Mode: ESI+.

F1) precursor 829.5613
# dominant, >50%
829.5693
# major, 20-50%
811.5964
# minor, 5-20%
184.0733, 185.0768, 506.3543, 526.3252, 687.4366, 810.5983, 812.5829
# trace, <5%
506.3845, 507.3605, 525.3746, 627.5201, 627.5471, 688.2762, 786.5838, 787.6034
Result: Best ion formula, uncertain: C44H82N2O10P+. This scan alone may not settle the call. It comes off at 410 s.

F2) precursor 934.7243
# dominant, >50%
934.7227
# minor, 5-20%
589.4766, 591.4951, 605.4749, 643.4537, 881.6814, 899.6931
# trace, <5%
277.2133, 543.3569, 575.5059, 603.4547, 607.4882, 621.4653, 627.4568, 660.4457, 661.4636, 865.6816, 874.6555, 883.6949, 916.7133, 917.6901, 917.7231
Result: Losses from the precursor: H2O to 916.7133, H2O + NH3 to 899.6931. Formula: undetermined. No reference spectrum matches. It comes off at 444 s.

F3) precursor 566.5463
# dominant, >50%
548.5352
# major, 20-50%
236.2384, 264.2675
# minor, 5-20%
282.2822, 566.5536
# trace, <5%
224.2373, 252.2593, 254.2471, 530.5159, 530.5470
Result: A weak lead: Cer 36:1;O2, C36H71NO3, [M+H]+. Estimated probability 0.64. It comes off at 450 s.
Assigned peaks: 566.5536: C36H72NO3+ precursor | 548.5352: C36H70NO2+ (H2O lost) | 264.2675: C18H34N+ | 236.2384: C16H30N+

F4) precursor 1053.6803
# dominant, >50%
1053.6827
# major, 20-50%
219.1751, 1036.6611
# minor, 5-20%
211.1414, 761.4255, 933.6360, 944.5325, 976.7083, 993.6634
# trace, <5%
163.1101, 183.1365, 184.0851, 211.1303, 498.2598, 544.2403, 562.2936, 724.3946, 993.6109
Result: Losses from the precursor: NH3 to 1036.6611, C2H4O2 to 993.6634. Formula: undetermined. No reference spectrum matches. It comes off at 459 s.

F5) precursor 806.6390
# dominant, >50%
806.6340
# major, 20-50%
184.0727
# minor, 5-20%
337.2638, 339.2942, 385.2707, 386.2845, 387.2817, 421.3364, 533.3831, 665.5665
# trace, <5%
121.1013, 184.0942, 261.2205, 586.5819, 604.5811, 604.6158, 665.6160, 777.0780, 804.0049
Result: Best ion formula, uncertain: C48H89NO6P+. Another ion of the same compound would help confirm this. Estimated probability 0.55. It comes off at 463 s.
Assigned peaks: 806.6340: C48H89NO6P+ precursor | 386.2845: C28H36N+ | 261.2205: C18H29O+ | 184.0727: C5H15NO4P+ | 121.1013: C9H13+

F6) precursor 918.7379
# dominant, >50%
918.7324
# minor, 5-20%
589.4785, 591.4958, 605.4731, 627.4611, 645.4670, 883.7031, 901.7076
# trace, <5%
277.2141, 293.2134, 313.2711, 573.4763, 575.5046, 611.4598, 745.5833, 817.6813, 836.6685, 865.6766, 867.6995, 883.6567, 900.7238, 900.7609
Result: Best ion formula, uncertain: C55H100NO9+. Estimated probability 0.87. It comes off at 472 s.
Assigned peaks: 918.7324: C55H100NO9+ precursor | 901.7076: C55H97O9+ (NH3 lost) | 900.7238: C55H98NO8+ (H2O lost) | 883.7031: C55H95O8+ (H2O + NH3 lost) | 836.6685: C53H90NO6+ (C2H10O3 lost) | 645.4670: C39H65O7+ | 605.4731: C37H65O6+ | 591.4958: C37H67O5+ | 589.4785: C37H65O5+ | 575.5046: C37H67O4+ | 313.2711: C19H37O3+ | 293.2134: C21H27N+• | 277.2141: C18H29O2+

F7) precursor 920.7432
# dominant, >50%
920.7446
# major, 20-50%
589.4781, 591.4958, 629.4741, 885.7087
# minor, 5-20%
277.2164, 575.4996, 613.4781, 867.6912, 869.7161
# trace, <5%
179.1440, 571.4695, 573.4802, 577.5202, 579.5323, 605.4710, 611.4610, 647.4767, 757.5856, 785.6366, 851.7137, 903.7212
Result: Losses from the precursor: NH3 to 903.7212, H2O + NH3 to 885.7087. Formula: undetermined. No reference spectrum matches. It comes off at 479 s.

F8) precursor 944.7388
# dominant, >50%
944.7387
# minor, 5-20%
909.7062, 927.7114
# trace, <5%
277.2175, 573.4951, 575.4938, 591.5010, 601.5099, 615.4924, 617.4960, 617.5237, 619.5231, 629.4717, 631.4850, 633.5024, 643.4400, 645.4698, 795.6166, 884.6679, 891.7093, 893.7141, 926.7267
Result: Losses from the precursor: NH3 to 927.7114, H2O + NH3 to 909.7062. Formula: undetermined. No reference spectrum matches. It comes off at 482 s.

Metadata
Organism: Homo sapiens
Sample: material: plasma; clinical group: metabolic syndrome; time: visit 1
Dataset: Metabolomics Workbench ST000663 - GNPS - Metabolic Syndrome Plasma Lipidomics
